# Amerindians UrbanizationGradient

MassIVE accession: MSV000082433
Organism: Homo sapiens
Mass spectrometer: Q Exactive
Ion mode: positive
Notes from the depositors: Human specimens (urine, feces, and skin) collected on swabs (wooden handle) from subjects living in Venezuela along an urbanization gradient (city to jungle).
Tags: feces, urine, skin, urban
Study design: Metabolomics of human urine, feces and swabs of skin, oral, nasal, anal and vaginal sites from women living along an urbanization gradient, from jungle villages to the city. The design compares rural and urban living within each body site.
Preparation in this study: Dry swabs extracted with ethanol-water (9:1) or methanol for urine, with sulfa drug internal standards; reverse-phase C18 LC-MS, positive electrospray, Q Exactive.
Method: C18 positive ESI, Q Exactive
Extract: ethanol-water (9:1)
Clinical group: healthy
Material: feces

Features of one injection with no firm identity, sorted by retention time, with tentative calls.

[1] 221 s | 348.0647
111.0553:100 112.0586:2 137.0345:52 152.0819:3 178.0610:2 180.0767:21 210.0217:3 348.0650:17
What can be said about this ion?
Tentatively 5'-Hydroxypiroxicam, CN1C(C(=O)Nc2ccc(O)cn2)=C(O)c2ccccc2S1(=O)=O (C15H13N3O5S, [M+H]+). Confidence 0.56.
Candidates for C15H13N3O5S [M+H]+, with the chance of each: 5'-Hydroxypiroxicam, CN1C(C(=O)Nc2ccc(O)cn2)=C(O)c2ccccc2S1(=O)=O, p=0.56 | CN1C(C(=O)Nc2ncccc2O)=C(O)c2ccccc2S1(=O)=O, p=0.19 | CN1C(C(=O)N=c2ccccn2O)=C(O)c2ccccc2S1(=O)=O, p=0.06 | CN1C(C(=O)Nc2cc(=O)cc[nH]2)=C(O)c2ccccc2S1(=O)=O, p=0.04 | other, p=0.15
Peak assignments: 348.0650 = C15H14N3O5S+ (precursor) | 180.0767 = C8H10N3O2+ | 137.0345 = C6H5N2O2+ | 111.0553 = C5H7N2O+

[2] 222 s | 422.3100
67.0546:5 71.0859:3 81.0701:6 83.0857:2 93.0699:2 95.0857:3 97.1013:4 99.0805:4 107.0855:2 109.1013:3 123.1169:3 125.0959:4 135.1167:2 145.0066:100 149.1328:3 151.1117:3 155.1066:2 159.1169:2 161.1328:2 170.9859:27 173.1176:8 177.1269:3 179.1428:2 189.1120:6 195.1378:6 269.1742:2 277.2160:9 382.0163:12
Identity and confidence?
Composition C21H44NO7+; not identified further. A better scan would help confirm this. Much of the strong signal is not assigned to this ion.

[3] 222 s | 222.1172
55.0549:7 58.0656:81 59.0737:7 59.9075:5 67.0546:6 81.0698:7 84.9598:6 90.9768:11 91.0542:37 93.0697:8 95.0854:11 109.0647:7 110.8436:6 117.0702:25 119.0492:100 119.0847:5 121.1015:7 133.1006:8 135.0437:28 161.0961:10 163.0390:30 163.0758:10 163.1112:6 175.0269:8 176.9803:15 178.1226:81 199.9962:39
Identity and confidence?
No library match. Formula: undetermined. Small ions: 58.0656 C3H8N+, 55.0549 C4H7+.

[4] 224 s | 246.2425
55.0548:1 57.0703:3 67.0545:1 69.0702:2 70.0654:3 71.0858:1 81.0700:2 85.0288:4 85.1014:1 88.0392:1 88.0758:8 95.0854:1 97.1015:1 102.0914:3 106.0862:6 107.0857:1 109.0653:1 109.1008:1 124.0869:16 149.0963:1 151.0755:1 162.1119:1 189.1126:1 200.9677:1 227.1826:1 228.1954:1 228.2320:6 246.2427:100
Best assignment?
Composition C14H32NO2+; not identified further. Confidence 1.00.
Peak assignments: 246.2427 = C14H32NO2+ (precursor) | 228.2320 = C14H30NO+ | 109.1008 = C8H13+ | 107.0857 = C8H11+ | 97.1015 = C7H13+ | 95.0854 = C7H11+ | 81.0700 = C6H9+ | 71.0858 = C5H11+ | 69.0702 = C5H9+ | 57.0703 = C4H9+ | 55.0548 = C4H7+

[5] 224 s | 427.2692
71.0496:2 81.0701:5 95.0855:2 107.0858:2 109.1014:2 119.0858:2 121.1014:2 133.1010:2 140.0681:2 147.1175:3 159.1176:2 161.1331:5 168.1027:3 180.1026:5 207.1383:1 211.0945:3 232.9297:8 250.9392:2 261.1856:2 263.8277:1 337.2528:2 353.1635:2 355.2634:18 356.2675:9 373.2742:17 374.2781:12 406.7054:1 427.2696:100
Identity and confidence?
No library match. Formula: undetermined. Small ions: 168.1027 C9H14NO2+, 161.1331 C12H17+, 159.1176 C12H15+, 147.1175 C11H15+, 133.1010 C10H13+, 121.1014 C9H13+, 119.0858 C9H11+, 109.1014 C8H13+, 107.0858 C8H11+, 95.0855 C7H11+, 81.0701 C6H9+, 71.0496 C4H7O+.

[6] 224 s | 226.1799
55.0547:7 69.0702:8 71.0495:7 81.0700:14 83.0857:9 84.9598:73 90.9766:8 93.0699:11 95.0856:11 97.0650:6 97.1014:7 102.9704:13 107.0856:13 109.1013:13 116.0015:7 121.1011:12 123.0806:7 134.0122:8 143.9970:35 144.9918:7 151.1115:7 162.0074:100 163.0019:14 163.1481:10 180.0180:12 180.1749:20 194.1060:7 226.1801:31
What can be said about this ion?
Ion formula probably C13H24NO2+. Much of the strong signal is not assigned to this ion.

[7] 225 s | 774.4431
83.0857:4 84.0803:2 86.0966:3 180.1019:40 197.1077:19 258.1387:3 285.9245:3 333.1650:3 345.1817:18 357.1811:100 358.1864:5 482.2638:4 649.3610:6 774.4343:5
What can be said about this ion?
Ion formula probably C42H64NO12+. This ion alone may not settle the call.

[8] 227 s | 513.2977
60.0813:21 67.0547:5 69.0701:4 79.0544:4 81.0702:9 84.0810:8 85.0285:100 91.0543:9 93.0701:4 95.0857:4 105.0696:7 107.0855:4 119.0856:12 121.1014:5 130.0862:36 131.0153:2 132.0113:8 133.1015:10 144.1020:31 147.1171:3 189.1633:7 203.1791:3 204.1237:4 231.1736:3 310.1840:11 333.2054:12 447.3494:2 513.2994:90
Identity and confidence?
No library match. Tentative formulas, best first: C26H45N2O6S+ (100% of fragment height). Small ions: 144.1020 C7H14NO2+, 133.1015 C10H13+, 119.0856 C9H11+, 105.0696 C8H9+, 91.0543 C7H7+, 85.0285 C4H5O2+, 84.0810 C5H10N+, 81.0702 C6H9+, 60.0813 C3H10N+.
